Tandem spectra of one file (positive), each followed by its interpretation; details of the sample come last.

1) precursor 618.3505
MAJOR, > 50 %: 201.112 [C10H17O4+]
MODERATE, 15–50 %: 111.044 [C6H7O2+] 129.055 [C6H9O3+] 183.102 [C10H15O3+] 401.218 [C20H33O8+]
MINOR, ≤ 15 %: 101.060 [C5H9O2+] 147.065 [C6H11O4+] 255.160 [C14H23O4+] 311.150 [C16H23O6+] 329.161 [C16H25O7+] 383.206 [C20H31O7+]
Annotation: [M+NH4]+ of C30H48O12, probably (AA-BD)3 cyclic, O=C1CCCCC(=O)OCCCCOC(=O)CCCCC(=O)OCCCCOC(=O)CCCCC(=O)OCCCCO1. Observed at 9.4 min.
Candidates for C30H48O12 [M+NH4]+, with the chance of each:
  (AA-BD)3 cyclic, O=C1CCCCC(=O)OCCCCOC(=O)CCCCC(=O)OCCCCOC(=O)CCCCC(=O)OCCCCO1, p=0.82
  something else, p=0.18

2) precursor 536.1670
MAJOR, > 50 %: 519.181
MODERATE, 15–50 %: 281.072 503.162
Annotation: Reads as siloxane background ion. This scan alone may not settle the call. Observed at 9.3 min.

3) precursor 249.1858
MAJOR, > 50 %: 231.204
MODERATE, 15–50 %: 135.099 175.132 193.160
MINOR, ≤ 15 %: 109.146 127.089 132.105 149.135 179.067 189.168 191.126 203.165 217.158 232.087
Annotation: Ion formula C16H25O2+; adduct and structure open. This scan alone may not settle the call. Much of the strong signal is not assigned to this ion. Observed at 8.8 min.

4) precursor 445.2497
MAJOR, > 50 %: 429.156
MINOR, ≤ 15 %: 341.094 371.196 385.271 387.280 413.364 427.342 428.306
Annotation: Reads as siloxane background ion. This scan alone may not settle the call. Observed at 9.4 min.

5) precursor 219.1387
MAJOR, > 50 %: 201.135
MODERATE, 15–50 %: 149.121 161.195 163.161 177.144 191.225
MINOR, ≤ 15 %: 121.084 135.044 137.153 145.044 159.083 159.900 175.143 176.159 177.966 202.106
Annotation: Best ion formula, uncertain: C14H19O2+. This scan alone may not settle the call. Much of the strong signal is not assigned to this ion. Observed at 9.4 min.

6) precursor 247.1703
MAJOR, > 50 %: 191.107 [C12H15O2+ (C4H8 lost)] 201.128 [C14H17O+ (C2H6O lost)] 247.170 [precursor]
MODERATE, 15–50 %: 219.138 [C14H19O2+ (C2H4 lost)]
MINOR, ≤ 15 %: 97.101 [C7H13+] 125.096 [C8H13O+] 135.081 [C9H11O+] 149.060 [C9H9O2+ (C7H14 lost)] 163.112 [C11H15O+ (C5H8O lost)] 173.096 [C12H13O+ (C4H10O lost)] 175.112 [C12H15O+ (C4H8O lost)] 177.091 [C11H13O2+ (C5H10 lost)] 203.143 [C14H19O+ (C2H4O lost)] 229.159 [C16H21O+ (H2O lost)]
Annotation: Likely formula C16H22O2 ([M+H]+, ion C16H23O2+). Observed at 8.8 min.

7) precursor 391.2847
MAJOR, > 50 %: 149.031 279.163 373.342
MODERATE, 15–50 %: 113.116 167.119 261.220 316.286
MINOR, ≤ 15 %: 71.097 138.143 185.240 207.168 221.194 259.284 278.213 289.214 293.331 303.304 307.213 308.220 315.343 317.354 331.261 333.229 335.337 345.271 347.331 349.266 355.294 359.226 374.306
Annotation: Best ion formula, uncertain: C24H39O4+. Observed at 8.7 min.

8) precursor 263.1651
MAJOR, > 50 %: 189.128 [C13H17O+ (C3H6O2 lost)] 217.122 [C14H17O2+ (C2H6O lost)] 263.164 [precursor]
MODERATE, 15–50 %: 141.091 [C8H13O2+]
MINOR, ≤ 15 %: 132.138 135.081 [C9H11O+] 149.060 [C9H9O2+] 149.096 161.096 [C11H13O+] 163.112 [C11H15O+] 175.112 [C12H15O+ (C4H8O2 lost)] 177.091 179.070 [C10H11O3+ (C6H12 lost)] 207.102 [C12H15O3+ (C4H8 lost)] 207.138 [C13H19O2+ (C3H4O lost)] 235.133 [C14H19O3+ (C2H4 lost)] 245.118 245.155 [C16H21O2+ (H2O lost)]
Annotation: Likely formula C16H22O3 ([M+H]+, ion C16H23O3+). Observed at 9.3 min.

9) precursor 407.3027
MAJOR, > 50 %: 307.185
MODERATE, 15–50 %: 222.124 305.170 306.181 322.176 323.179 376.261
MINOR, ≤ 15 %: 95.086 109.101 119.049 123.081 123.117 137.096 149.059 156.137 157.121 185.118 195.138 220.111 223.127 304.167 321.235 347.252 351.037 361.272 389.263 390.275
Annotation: Neutral losses: NH3 to 390.275, CH5N to 376.261. Small ions: 109.101 C8H13+. No confident formula. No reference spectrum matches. Observed at 9.2 min.

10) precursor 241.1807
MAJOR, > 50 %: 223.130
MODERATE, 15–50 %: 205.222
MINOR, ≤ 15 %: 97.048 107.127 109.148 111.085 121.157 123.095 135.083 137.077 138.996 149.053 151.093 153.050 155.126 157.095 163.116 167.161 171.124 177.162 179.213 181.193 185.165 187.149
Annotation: Ion formula C14H25O3+; adduct and structure open. This scan alone may not settle the call. Much of the strong signal is not assigned to this ion. Observed at 8.8 min.

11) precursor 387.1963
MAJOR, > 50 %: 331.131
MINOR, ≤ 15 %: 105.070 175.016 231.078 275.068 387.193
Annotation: Small ions: 105.070 C8H9+. Candidate ion formulas, none certain: C18H31N2O5S+ (score 0.13, explains 100%). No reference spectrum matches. Observed at 9.3 min.

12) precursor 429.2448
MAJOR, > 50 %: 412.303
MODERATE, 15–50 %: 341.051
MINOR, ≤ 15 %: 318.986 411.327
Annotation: Reads as siloxane background ion. This scan alone may not settle the call. Observed at 9.0 min.

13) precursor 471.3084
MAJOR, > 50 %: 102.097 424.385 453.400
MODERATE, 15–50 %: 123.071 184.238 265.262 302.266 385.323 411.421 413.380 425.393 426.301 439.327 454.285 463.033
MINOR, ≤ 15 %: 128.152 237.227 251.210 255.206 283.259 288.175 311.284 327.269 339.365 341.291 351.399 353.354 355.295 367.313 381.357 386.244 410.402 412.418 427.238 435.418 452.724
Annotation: Best ion formula, uncertain: C24H43N2O7+. This scan alone may not settle the call. Much of the strong signal is not assigned to this ion. Observed at 8.7 min.

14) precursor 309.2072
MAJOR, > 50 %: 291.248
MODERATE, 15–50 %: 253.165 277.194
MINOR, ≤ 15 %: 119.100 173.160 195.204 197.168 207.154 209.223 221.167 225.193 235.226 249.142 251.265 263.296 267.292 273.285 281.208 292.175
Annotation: Best ion formula, uncertain: C18H29O4+. This scan alone may not settle the call. Much of the strong signal is not assigned to this ion. Observed at 8.9 min.

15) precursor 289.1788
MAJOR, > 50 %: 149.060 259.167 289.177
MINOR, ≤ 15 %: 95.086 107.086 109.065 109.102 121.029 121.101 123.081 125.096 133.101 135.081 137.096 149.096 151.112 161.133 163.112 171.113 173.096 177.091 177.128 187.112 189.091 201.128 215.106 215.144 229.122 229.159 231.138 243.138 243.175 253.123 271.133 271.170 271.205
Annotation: Neutral losses: H2O to 271.170, CH2O to 259.167, C2H6O to 243.138, C2H4O2 to 229.159. Small ions: 161.133 C12H17+, 133.101 C10H13+, 121.101 C9H13+, 109.102 C8H13+, 107.086 C8H11+, 95.086 C7H11+. No confident formula. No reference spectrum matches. Observed at 9.1 min.

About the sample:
Species: Homo sapiens
Acquired on: LTQ Orbitrap Velos
Study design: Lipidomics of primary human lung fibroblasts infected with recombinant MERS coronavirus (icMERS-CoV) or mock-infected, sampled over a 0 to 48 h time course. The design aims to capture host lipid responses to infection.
Sample metadata: treatment: mock infection (control); method: lipidomics LC-MS/MS, HSST3 column, positive mode; material: primary lung fibroblasts; time: 24 h
Data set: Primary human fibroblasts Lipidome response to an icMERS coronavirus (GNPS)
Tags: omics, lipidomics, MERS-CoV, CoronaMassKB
